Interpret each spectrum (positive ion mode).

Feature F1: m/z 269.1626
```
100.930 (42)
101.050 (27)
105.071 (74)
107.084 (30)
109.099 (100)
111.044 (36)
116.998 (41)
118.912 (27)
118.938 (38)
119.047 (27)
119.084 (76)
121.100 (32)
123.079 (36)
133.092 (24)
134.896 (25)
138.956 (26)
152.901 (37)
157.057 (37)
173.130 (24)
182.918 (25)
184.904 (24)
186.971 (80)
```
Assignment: Low-mass fragments fit 105.071 C8H9+. Formula: undetermined. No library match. Elutes at 1580 s.

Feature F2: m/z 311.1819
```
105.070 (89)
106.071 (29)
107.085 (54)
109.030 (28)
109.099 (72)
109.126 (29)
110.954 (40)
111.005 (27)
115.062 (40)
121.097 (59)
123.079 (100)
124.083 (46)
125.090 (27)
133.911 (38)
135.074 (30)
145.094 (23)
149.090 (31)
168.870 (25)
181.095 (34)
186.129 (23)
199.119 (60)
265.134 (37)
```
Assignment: Low-mass fragments fit 121.097 C4H13N2O2+, 107.085 C8H11+, 105.070 C8H9+. Formula: undetermined. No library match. Elutes at 1583 s.

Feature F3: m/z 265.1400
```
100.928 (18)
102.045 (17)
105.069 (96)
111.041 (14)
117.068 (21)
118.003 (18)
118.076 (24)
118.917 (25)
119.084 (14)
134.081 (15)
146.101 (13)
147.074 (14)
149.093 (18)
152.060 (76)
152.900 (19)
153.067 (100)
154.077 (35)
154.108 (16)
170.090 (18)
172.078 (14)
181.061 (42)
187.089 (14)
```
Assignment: Low-mass fragments fit 134.081 C5H12NO3+. Formula: undetermined. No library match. Elutes at 1584 s.

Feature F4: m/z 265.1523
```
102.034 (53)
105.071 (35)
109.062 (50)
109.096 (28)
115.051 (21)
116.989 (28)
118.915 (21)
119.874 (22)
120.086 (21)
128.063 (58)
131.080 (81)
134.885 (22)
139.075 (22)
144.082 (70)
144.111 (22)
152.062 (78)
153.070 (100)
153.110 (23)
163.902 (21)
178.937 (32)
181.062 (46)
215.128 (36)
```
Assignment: Formula: undetermined. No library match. Elutes at 1590 s.

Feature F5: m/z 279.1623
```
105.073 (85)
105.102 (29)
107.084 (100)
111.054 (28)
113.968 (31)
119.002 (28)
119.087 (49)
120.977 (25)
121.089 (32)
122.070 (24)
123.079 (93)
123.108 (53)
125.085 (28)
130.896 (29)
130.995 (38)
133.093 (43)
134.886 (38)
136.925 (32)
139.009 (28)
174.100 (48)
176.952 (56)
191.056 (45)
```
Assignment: Low-mass fragments fit 105.102 C4H13N2O+. Formula: undetermined. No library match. Elutes at 1594 s.

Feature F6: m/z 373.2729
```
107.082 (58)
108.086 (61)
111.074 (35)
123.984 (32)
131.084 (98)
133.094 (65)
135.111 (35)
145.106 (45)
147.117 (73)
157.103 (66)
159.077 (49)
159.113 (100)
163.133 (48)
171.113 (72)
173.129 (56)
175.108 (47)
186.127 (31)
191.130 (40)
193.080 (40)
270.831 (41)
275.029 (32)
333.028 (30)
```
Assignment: Low-mass fragments fit 163.133 C8H19O3+, 159.113 C7H15N2O2+, 147.117 C11H15+. Formula: undetermined. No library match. Elutes at 1603 s.

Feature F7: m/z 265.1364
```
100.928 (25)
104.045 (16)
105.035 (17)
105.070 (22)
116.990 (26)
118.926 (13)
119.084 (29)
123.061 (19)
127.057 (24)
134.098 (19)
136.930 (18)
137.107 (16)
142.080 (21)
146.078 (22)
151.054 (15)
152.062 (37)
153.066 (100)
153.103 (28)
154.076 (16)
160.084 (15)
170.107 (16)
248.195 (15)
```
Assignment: Low-mass fragments fit 153.103 C8H13N2O+, 137.107 C8H13N2+, 105.070 C8H9+. Formula: undetermined. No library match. Elutes at 1620 s.

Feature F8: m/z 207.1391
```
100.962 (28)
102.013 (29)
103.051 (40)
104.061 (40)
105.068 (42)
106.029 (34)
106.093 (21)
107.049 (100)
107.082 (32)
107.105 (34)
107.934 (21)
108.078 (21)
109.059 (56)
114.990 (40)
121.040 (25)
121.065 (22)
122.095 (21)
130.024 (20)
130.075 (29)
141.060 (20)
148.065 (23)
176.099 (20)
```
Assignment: Losses from the precursor: C3H9N to 148.065. Formula: undetermined. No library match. Elutes at 1621 s.

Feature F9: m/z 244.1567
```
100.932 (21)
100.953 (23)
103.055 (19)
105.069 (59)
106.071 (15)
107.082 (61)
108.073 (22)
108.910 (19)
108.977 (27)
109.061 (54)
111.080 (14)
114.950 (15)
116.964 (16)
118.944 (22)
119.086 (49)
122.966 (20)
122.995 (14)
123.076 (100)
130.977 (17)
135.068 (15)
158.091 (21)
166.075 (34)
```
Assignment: Formula: undetermined. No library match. Elutes at 1635 s.

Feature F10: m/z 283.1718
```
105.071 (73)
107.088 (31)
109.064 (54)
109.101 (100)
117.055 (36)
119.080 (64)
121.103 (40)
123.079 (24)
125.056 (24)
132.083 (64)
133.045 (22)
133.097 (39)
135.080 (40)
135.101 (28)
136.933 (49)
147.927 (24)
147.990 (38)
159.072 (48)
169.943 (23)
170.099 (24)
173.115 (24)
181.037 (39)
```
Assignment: Low-mass fragments fit 109.101 C8H13+, 105.071 C8H9+. Formula: undetermined. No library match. Elutes at 1647 s.

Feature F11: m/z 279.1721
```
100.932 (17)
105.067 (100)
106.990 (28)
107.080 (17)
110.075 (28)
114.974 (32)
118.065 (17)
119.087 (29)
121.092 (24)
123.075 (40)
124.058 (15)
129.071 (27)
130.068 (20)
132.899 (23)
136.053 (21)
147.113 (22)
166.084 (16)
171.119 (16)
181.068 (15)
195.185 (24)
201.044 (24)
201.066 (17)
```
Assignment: Low-mass fragments fit 147.113 C6H15N2O2+, 129.071 C10H9+, 118.065 C8H8N+. Formula: undetermined. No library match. Elutes at 1648 s.

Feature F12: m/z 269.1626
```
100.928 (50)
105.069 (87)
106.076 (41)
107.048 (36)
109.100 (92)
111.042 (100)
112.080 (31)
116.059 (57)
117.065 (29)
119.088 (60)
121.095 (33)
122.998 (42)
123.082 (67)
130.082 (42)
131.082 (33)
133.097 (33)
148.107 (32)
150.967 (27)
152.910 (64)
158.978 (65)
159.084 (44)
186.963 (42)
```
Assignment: Low-mass fragments fit 133.097 C5H13N2O2+, 105.069 C8H9+. Formula: undetermined. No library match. Elutes at 1660 s.

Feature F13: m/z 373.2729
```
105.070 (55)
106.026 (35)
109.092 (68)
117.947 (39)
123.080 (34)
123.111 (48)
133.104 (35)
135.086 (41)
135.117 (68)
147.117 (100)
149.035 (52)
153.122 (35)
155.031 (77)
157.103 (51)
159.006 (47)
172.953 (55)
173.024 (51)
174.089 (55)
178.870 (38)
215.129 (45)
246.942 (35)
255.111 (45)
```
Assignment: Ion formula probably C24H37O3+. A better scan would help confirm this. Some main peaks are unassigned, so the spectrum may be mixed. Elutes at 1662 s.

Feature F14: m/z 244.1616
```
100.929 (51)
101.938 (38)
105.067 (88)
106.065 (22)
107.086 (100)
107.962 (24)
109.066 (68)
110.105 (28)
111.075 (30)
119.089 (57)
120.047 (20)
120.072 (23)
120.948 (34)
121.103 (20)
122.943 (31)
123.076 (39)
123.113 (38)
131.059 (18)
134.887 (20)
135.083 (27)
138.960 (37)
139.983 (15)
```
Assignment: Formula: undetermined. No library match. Elutes at 1664 s.

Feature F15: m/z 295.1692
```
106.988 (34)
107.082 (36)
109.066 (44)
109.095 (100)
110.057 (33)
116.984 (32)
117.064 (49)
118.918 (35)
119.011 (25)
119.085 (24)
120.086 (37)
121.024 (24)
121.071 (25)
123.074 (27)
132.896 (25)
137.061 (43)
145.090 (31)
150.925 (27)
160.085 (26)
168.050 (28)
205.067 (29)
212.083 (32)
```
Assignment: Low-mass fragments fit 119.085 C9H11+, 109.066 C7H9O+, 107.082 C3H11N2O2+. Formula: undetermined. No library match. Elutes at 1666 s.

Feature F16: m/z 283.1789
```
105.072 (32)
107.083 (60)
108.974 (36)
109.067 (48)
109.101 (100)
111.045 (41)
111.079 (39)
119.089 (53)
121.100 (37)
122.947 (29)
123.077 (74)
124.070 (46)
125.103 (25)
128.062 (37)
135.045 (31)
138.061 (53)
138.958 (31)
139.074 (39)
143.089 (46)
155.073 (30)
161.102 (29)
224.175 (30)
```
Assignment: Low-mass fragments fit 109.101 C8H13+. Formula: undetermined. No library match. Elutes at 1673 s.

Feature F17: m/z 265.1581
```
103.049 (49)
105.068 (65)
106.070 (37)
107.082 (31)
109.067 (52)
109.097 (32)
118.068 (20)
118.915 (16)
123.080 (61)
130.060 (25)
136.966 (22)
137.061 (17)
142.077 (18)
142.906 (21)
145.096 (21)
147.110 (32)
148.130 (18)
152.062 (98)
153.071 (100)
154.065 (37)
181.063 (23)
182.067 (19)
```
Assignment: Ion formula probably C19H21O+. A better scan would help confirm this. Some main peaks are unassigned, so the spectrum may be mixed. Elutes at 1674 s.

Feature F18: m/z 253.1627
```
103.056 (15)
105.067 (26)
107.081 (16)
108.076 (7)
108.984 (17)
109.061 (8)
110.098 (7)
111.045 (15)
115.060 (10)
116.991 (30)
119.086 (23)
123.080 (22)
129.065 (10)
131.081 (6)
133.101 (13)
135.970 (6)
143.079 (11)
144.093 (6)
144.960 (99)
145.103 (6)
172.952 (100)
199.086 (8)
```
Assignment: Low-mass fragments fit 133.101 C10H13+, 131.081 C5H11N2O2+, 119.086 C9H11+, 107.081 C3H11N2O2+. Formula: undetermined. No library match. Elutes at 1691 s.

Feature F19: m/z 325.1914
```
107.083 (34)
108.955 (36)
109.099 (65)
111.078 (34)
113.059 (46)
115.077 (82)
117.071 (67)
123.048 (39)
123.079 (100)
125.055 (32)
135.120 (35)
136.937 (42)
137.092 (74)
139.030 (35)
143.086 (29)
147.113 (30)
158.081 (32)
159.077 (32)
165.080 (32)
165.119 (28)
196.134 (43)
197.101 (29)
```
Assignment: Low-mass fragments fit 147.113 C6H15N2O2+, 143.086 C11H11+. Formula: undetermined. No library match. Elutes at 1702 s.

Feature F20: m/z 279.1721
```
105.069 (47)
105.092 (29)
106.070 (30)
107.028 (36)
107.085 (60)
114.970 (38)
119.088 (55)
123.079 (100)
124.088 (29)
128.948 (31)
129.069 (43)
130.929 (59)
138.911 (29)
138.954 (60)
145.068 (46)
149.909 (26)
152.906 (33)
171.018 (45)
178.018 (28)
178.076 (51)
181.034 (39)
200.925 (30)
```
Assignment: Low-mass fragments fit 105.092 C5H13O2+. Formula: undetermined. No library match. Elutes at 1707 s.

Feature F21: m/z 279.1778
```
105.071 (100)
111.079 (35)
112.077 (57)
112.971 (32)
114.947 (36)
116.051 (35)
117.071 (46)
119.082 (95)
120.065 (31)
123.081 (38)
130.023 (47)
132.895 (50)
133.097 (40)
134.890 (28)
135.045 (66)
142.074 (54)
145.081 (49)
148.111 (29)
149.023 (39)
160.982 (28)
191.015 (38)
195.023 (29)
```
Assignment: Low-mass fragments fit 133.097 C5H13N2O2+, 119.082 C4H11N2O2+, 105.071 C8H9+. Formula: undetermined. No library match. Elutes at 1711 s.

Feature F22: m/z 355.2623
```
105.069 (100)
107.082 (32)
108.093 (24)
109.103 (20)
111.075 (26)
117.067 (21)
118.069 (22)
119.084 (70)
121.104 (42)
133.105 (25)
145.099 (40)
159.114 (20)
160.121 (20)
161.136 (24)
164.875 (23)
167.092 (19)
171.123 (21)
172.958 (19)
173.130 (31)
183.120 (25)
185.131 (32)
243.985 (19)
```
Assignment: Ion formula probably C24H35O2+. Some main peaks are unassigned, so the spectrum may be mixed. Elutes at 1753 s.

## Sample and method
Listed for the study as a whole: rat, mouse
Instrument: 6530 QTOF/MS
Preparation in this study: Plasma samples from orally dosed animals analysed by LC-MS/MS on an Agilent 6530 QTOF.
Time: 1 h
Material: plasma
Dataset: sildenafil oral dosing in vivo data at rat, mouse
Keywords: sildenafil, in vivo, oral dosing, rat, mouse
